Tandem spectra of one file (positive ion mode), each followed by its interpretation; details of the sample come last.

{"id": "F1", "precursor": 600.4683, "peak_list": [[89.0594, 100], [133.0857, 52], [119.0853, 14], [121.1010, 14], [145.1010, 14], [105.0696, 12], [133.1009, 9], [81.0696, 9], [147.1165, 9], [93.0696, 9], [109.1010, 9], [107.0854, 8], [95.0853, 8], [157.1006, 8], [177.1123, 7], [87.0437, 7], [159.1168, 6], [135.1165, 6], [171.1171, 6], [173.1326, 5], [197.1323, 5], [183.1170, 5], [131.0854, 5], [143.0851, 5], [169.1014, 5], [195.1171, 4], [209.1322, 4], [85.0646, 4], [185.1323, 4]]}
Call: [M+NH4]+ of C30H62O10; probably Polidocanol, CCCCCCCCCCCCOCCOCCOCCOCCOCCOCCOCCOCCOCCO or a near isomer. A better scan would help confirm this. (p = 0.72). It comes off at 1002 s.
Peak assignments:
- 209.1322 = C16H17+
- 197.1323 = C15H17+
- 195.1171 = C15H15+
- 185.1323 = C14H17+
- 183.1170 = C14H15+
- 177.1123 = C8H17O4+
- 173.1326 = C13H17+
- 171.1171 = C13H15+
- 169.1014 = C13H13+
- 159.1168 = C12H15+
- 157.1006 = C12H13+
- 147.1165 = C11H15+
- 145.1010 = C11H13+
- 143.0851 = C11H11+
- 135.1165 = C10H15+
- 133.1009 = C10H13+
- 133.0857 = C6H13O3+
- 131.0854 = C10H11+
- 121.1010 = C9H13+
- 119.0853 = C9H11+
- 109.1010 = C8H13+
- 107.0854 = C8H11+
- 105.0696 = C8H9+
- 95.0853 = C7H11+
- 93.0696 = C7H9+
- 89.0594 = C4H9O2+
- 87.0437 = C4H7O2+
- 85.0646 = C5H9O+
- 81.0696 = C6H9+
Chance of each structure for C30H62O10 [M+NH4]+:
- 72% Polidocanol, CCCCCCCCCCCCOCCOCCOCCOCCOCCOCCOCCOCCOCCO
- 28% not listed

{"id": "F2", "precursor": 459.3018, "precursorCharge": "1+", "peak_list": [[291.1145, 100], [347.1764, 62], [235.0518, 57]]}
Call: C28H44O3P+; most likely C28H43O3P as [M+H]+. No structure assigned. Class: Benzene and substituted derivatives. (p = 0.90). It comes off at 999 s.
Peak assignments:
- 347.1764 = C20H28O3P+
- 291.1145 = C16H20O3P+
- 235.0518 = C12H12O3P+
Chance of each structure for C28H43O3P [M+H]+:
- 49% bis(2,4-ditert-butylphenyl) hydrogen phosphite, CC(C)(C)c1ccc(OP(O)Oc2ccc(C(C)(C)C)cc2C(C)(C)C)c(C(C)(C)C)c1
- 3% bis(3,5-ditert-butylphenyl) hydrogen phosphite, CC(C)(C)c1cc(OP(O)Oc2cc(C(C)(C)C)cc(C(C)(C)C)c2)cc(C(C)(C)C)c1
- 3% bis(3,4-ditert-butylphenyl) hydrogen phosphite, CC(C)(C)c1ccc(OP(O)Oc2ccc(C(C)(C)C)c(C(C)(C)C)c2)cc1C(C)(C)C
- 45% not listed

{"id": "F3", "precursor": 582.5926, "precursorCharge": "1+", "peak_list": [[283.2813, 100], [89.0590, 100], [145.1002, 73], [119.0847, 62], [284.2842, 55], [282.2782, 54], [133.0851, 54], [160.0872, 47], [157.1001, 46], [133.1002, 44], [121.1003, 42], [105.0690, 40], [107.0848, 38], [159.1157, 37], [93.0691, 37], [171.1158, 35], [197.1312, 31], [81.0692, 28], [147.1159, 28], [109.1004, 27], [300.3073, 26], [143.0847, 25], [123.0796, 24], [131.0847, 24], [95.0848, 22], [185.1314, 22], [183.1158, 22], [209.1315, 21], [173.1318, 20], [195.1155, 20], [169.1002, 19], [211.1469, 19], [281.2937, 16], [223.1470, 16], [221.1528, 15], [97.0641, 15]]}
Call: Ion formula probably C36H76N3O2+. A better scan would help confirm this. (p = 0.76). It comes off at 999 s.
Peak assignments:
- 282.2782 = C18H36NO+
- 281.2937 = C18H37N2+
- 221.1528 = C14H21O2+
- 185.1314 = C14H17+
- 173.1318 = C13H17+
- 171.1158 = C13H15+
- 159.1157 = C12H15+
- 157.1001 = C12H13+
- 147.1159 = C11H15+
- 145.1002 = C11H13+
- 143.0847 = C11H11+
- 133.1002 = C10H13+
- 131.0847 = C10H11+
- 123.0796 = C8H11O+
- 121.1003 = C9H13+
- 119.0847 = C9H11+
- 109.1004 = C8H13+
- 107.0848 = C8H11+
- 105.0690 = C8H9+
- 97.0641 = C6H9O+
- 95.0848 = C7H11+
- 93.0691 = C7H9+
- 81.0692 = C6H9+

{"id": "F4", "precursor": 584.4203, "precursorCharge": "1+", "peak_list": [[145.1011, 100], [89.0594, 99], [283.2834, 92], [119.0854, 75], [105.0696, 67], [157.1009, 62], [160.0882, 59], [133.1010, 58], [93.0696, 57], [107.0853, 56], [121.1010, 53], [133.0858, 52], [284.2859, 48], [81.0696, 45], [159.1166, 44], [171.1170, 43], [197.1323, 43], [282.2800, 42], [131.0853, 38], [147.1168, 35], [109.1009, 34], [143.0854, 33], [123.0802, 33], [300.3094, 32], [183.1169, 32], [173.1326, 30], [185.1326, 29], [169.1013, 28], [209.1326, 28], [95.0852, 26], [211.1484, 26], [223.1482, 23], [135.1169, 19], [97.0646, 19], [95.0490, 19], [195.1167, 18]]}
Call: By mass alone: 173.1326 C13H17+, 171.1170 C13H15+, 169.1013 C13H13+, 159.1166 C12H15+, 157.1009 C12H13+, 147.1168 C11H15+, 145.1011 C11H13+, 143.0854 C11H11+, 135.1169 C10H15+, 133.1010 C10H13+, 133.0858 C6H13O3+, 131.0853 C10H11+, 123.0802 C8H11O+, 121.1010 C9H13+, 119.0854 C9H11+, 109.1009 C8H13+, 107.0853 C8H11+, 105.0696 C8H9+, 97.0646 C6H9O+, 95.0852 C7H11+, 95.0490 C6H7O+, 93.0696 C7H9+, 89.0594 C4H9O2+, 81.0696 C6H9+. Commonly read as 133.0858 (polyethylene glycol unit), 89.0594 (polyethylene glycol unit), though other structures fit. Formula: undetermined. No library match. It comes off at 1001 s.

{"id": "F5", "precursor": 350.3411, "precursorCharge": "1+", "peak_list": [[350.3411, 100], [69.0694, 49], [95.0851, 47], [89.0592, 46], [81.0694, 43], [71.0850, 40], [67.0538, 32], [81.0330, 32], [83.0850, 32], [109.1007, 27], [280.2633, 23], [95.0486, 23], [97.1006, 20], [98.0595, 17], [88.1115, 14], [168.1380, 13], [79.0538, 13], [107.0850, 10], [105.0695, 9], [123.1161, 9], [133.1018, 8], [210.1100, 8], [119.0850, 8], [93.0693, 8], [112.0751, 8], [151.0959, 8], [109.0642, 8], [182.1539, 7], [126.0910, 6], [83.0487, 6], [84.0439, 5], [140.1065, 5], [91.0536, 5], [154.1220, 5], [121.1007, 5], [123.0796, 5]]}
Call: A weak lead: FA 18:1 amide of piperidine, C23H43NO, [M+H]+. This spectrum alone may not be enough to confirm it. (p = 0.51). It comes off at 998 s.
Peak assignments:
- 350.3411 = C23H44NO+ (precursor)
- 280.2633 = C18H34NO+ loss of C5H10
- 182.1539 = C11H20NO+
- 168.1380 = C10H18NO+
- 154.1220 = C9H16NO+
- 140.1065 = C8H14NO+
- 133.1018 = C10H13+
- 126.0910 = C7H12NO+
- 123.1161 = C9H15+
- 123.0796 = C8H11O+
- 121.1007 = C9H13+
- 119.0850 = C9H11+
- 112.0751 = C6H10NO+
- 109.1007 = C8H13+
- 109.0642 = C7H9O+
- 107.0850 = C8H11+
- 105.0695 = C8H9+
- 98.0595 = C5H8NO+
- 97.1006 = C7H13+
- 95.0851 = C7H11+
- 95.0486 = C6H7O+
- 93.0693 = C7H9+
- 91.0536 = C7H7+
- 88.1115 = C5H14N+
- 84.0439 = C4H6NO+
- 83.0850 = C6H11+
- 83.0487 = C5H7O+
- 81.0694 = C6H9+
- 81.0330 = C5H5O+
- 79.0538 = C6H7+
- 71.0850 = C5H11+
- 69.0694 = C5H9+
- 67.0538 = C5H7+

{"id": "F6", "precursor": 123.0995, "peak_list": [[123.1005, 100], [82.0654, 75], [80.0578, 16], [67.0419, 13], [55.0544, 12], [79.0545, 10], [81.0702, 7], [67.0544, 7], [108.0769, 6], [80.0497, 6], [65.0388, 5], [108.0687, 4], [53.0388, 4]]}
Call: Formula: undetermined. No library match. It comes off at 1002 s.

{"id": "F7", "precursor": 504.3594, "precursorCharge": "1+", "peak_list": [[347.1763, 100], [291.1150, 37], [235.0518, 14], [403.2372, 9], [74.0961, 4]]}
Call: Formula candidates: C30H51NO3P+ (68% of fragment height). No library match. It comes off at 998 s.

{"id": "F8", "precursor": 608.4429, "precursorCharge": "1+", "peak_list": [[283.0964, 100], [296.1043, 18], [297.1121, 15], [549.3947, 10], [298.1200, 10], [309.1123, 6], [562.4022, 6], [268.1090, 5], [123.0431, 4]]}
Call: Formula candidates: C37H58N3O4+ (97% of fragment height). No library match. It comes off at 998 s.

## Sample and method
Species: Piper
MS platform: Orbitrap ID-X
Study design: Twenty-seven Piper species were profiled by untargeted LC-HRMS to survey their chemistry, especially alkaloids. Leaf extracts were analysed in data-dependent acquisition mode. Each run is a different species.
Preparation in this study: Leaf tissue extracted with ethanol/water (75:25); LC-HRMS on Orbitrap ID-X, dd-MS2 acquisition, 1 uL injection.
Extract: ethanol/water 75:25
Method: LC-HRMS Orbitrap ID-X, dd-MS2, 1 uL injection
Material: leaf
Project: Piper Plants LC-HRMS Screening
Keywords: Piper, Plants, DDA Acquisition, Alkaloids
